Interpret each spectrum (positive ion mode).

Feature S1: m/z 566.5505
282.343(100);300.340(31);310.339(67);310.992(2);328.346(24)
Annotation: Tentative composition C36H72NO3+. A better scan would help confirm this. Some main peaks are unassigned, so the spectrum may be mixed. RT = 23.3 min

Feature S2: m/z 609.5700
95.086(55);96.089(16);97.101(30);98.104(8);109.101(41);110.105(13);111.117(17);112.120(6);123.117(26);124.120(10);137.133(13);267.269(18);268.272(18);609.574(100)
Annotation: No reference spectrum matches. Candidate ion formulas, none certain: C41H73N2O+ (score 0.12, explains 63%). Small ions: 137.133 C10H17+, 123.117 C9H15+, 111.117 C8H15+, 109.101 C8H13+, 97.101 C7H13+, 95.086 C7H11+. RT = 24.9 min

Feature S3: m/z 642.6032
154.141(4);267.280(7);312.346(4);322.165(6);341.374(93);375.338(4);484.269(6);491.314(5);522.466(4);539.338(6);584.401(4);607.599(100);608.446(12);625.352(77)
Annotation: Tentative composition C39H80NO5+. RT = 24.9 min

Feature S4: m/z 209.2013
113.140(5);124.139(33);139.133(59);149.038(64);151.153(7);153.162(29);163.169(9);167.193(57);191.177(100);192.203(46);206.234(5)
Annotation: The ion is C13H25N2+. A better scan would help confirm this. RT = 25.2 min

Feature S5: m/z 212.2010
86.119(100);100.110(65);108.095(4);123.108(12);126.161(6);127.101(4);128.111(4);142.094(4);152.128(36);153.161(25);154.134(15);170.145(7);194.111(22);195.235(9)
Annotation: Tentative composition C13H26NO+. Some main peaks are unassigned, so the spectrum may be mixed. RT = 23.7 min

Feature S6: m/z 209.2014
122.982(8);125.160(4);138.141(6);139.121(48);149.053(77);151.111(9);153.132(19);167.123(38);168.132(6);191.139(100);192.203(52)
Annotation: The ion is C13H25N2+. A better scan would help confirm this. RT = 24.4 min

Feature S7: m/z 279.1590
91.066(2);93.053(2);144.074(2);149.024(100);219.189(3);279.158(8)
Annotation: Likely formula C16H22O4 ([M+H]+, ion C16H23O4+). Class: Benzene and substituted derivatives. Estimated probability 0.78. RT = 24.2 min.
Possible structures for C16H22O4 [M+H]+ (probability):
- Dibutyl phthalate, CCCCOC(=O)c1ccccc1C(=O)OCCCC, p=0.30
- Octyl hydrogen phthalate, CCCCCCCCOC(=O)c1ccccc1C(=O)O, p=0.06
- Diisobutyl phthalate, CC(C)COC(=O)c1ccccc1C(=O)OCC(C)C, p=0.06
- none of these, p=0.58
Fragment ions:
- 279.158 = precursor
- 149.024 = C8H5O3+

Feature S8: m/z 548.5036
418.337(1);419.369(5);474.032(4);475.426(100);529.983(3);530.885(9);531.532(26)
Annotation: Tentative composition C35H66NO3+. A better scan would help confirm this. Some main peaks are unassigned, so the spectrum may be mixed. RT = 23.3 min

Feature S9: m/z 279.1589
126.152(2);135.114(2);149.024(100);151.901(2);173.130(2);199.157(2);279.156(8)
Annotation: [M+H]+ of C16H22O4; a weak lead is Dibutyl phthalate, CCCCOC(=O)c1ccccc1C(=O)OCCCC or something close to it. Estimated probability 0.52. RT = 23.8 min.
Possible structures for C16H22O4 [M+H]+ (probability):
- Dibutyl phthalate, CCCCOC(=O)c1ccccc1C(=O)OCCCC, p=0.52
- Diisobutyl phthalate, CC(C)COC(=O)c1ccccc1C(=O)OCC(C)C, p=0.05
- Octyl hydrogen phthalate, CCCCCCCCOC(=O)c1ccccc1C(=O)O, p=0.05
- none of these, p=0.38
Fragment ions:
- 149.024 = C8H5O3+

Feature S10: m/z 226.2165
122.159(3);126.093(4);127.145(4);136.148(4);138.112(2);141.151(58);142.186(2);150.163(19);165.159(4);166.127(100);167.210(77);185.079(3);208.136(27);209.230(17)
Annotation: Tentative composition C14H28NO+. A better scan would help confirm this. Some main peaks are unassigned, so the spectrum may be mixed. RT = 24.2 min

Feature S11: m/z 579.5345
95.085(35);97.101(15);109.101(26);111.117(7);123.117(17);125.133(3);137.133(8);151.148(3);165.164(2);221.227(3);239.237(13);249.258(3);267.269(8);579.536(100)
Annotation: Tentative composition C37H71O4+. RT = 24.0 min.
Fragment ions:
- 579.536 = precursor
- 267.269 = C18H35O+
- 249.258 = C18H33+
- 239.237 = C16H31O+
- 221.227 = C16H29+
- 165.164 = C12H21+
- 151.148 = C11H19+
- 137.133 = C10H17+
- 125.133 = C9H17+
- 123.117 = C9H15+
- 111.117 = C8H15+
- 109.101 = C8H13+
- 97.101 = C7H13+
- 95.085 = C7H11+

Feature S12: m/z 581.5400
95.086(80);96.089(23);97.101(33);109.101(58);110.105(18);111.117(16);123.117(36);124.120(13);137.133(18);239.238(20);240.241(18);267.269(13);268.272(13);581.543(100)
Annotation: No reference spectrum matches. Candidate ion formulas, none certain: C39H69N2O+ (score 0.35, explains 65%). Small ions: 137.133 C10H17+, 123.117 C9H15+, 111.117 C8H15+, 109.101 C8H13+, 97.101 C7H13+, 95.086 C7H11+. RT = 24.0 min

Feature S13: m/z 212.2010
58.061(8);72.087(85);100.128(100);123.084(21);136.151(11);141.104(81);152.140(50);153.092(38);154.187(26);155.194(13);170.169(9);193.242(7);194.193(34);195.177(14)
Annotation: Tentative composition C13H26NO+. RT = 24.5 min

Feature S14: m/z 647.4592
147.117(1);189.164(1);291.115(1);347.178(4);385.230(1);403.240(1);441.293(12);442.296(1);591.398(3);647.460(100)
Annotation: Tentatively Irgafos 168, CC(C)(C)c1ccc(OP(Oc2ccc(C(C)(C)C)cc2C(C)(C)C)Oc2ccc(C(C)(C)C)cc2C(C)(C)C)c(C(C)(C)C)c1 (C42H63O3P, [M+H]+). Estimated probability 0.61. RT = 24.5 min.
Possible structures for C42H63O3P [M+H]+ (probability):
- Irgafos 168, CC(C)(C)c1ccc(OP(Oc2ccc(C(C)(C)C)cc2C(C)(C)C)Oc2ccc(C(C)(C)C)cc2C(C)(C)C)c(C(C)(C)C)c1, p=0.61
- tris(3,5-ditert-butylphenyl) phosphite, CC(C)(C)c1cc(OP(Oc2cc(C(C)(C)C)cc(C(C)(C)C)c2)Oc2cc(C(C)(C)C)cc(C(C)(C)C)c2)cc(C(C)(C)C)c1, p=0.07
- none of these, p=0.32
Fragment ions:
- 647.460 = precursor
- 591.398 = C38H56O3P+ (loss of C4H8)
- 403.240 = C24H36O3P+
- 347.178 = C20H28O3P+
- 291.115 = C16H20O3P+
- 189.164 = C14H21+
- 147.117 = C11H15+

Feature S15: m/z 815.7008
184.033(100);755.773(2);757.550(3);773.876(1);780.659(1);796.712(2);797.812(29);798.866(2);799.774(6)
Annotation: Tentative composition C47H96N2O6P+. A better scan would help confirm this. Some main peaks are unassigned, so the spectrum may be mixed. RT = 24.2 min

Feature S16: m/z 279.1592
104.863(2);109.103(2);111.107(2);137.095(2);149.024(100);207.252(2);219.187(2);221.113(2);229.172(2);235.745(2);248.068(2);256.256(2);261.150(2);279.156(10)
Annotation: Likely formula C16H22O4 ([M+H]+, ion C16H23O4+). Class: Benzene and substituted derivatives. A better scan would help confirm this. Estimated probability 0.87. RT = 24.7 min.
Possible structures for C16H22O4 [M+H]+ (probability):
- Dibutyl phthalate, CCCCOC(=O)c1ccccc1C(=O)OCCCC, p=0.30
- Diisobutyl phthalate, CC(C)COC(=O)c1ccccc1C(=O)OCC(C)C, p=0.06
- Octyl hydrogen phthalate, CCCCCCCCOC(=O)c1ccccc1C(=O)O, p=0.04
- none of these, p=0.60
Fragment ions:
- 279.156 = precursor
- 149.024 = C8H5O3+

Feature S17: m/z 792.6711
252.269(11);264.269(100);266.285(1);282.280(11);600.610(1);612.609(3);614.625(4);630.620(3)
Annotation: Likely the lipid HexCer 42:2;O2 (C48H91NO8, [M+H-H2O]+). Estimated probability 0.73. RT = 23.3 min.
Fragment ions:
- 282.280 = C18H36NO+
- 264.269 = C18H34N+
- 252.269 = C17H34N+

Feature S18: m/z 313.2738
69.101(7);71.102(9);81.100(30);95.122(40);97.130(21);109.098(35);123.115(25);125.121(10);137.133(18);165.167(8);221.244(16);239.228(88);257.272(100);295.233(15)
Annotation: The ion is C19H37O3+. A better scan would help confirm this. RT = 24.1 min

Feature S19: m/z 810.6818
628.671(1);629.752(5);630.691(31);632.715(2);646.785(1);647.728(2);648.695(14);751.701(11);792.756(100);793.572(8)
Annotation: The ion is C48H92NO8+. A better scan would help confirm this. Some main peaks are unassigned, so the spectrum may be mixed. RT = 23.3 min

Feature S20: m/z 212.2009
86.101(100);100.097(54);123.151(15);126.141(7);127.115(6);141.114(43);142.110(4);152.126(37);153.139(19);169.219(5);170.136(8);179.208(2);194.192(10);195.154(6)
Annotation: Tentative composition C13H26NO+. RT = 25.2 min

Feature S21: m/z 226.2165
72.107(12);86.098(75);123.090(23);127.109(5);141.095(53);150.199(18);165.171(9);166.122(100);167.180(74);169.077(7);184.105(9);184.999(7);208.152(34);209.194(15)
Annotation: Tentative composition C14H28NO+. RT = 24.6 min

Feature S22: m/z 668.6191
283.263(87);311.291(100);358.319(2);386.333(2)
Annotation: The ion is C41H82NO5+. RT = 23.6 min

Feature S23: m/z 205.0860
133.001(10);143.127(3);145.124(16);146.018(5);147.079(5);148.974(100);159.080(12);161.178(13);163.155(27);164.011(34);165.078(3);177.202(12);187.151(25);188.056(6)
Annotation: Tentative composition C12H13O3+. A better scan would help confirm this. Some main peaks are unassigned, so the spectrum may be mixed. RT = 24.5 min

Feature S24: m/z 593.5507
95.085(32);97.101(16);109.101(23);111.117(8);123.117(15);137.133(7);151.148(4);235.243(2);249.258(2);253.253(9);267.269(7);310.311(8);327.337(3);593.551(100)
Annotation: Tentative composition C38H73O4+. RT = 24.5 min.
Fragment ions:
- 593.551 = precursor
- 267.269 = C18H35O+
- 253.253 = C17H33O+
- 249.258 = C18H33+
- 235.243 = C17H31+
- 151.148 = C11H19+
- 137.133 = C10H17+
- 123.117 = C9H15+
- 111.117 = C8H15+
- 109.101 = C8H13+
- 97.101 = C7H13+
- 95.085 = C7H11+

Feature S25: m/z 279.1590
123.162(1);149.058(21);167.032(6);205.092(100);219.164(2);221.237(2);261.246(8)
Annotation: The ion is C16H23O4+. A better scan would help confirm this. Some main peaks are unassigned, so the spectrum may be mixed. RT = 23.4 min

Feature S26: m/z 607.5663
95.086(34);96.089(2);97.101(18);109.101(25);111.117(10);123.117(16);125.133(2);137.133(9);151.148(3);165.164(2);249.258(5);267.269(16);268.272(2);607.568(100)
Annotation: The ion is C39H75O4+. Class: Glycerolipids. Estimated probability 1.00. RT = 24.8 min.
Fragment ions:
- 607.568 = precursor
- 267.269 = C18H35O+
- 249.258 = C18H33+
- 165.164 = C12H21+
- 151.148 = C11H19+
- 137.133 = C10H17+
- 125.133 = C9H17+
- 123.117 = C9H15+
- 111.117 = C8H15+
- 109.101 = C8H13+
- 97.101 = C7H13+
- 95.086 = C7H11+

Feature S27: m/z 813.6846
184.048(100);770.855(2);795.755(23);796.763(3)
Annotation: Tentative composition C47H94N2O6P+. RT = 23.3 min

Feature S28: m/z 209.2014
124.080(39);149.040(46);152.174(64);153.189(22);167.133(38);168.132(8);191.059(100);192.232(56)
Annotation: Tentative composition C13H25N2+. A better scan would help confirm this. RT = 24.8 min

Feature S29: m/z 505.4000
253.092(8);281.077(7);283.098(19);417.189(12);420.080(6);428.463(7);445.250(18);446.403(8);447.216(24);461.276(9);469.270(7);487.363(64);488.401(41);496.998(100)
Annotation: Tentative composition C30H53N2O4+. A better scan would help confirm this. RT = 25.0 min

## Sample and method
Mass spectrometer: LTQ Velos ETD
Method: LC-MS/MS lipidomics, positive mode
Run type: pooled QC
Dataset: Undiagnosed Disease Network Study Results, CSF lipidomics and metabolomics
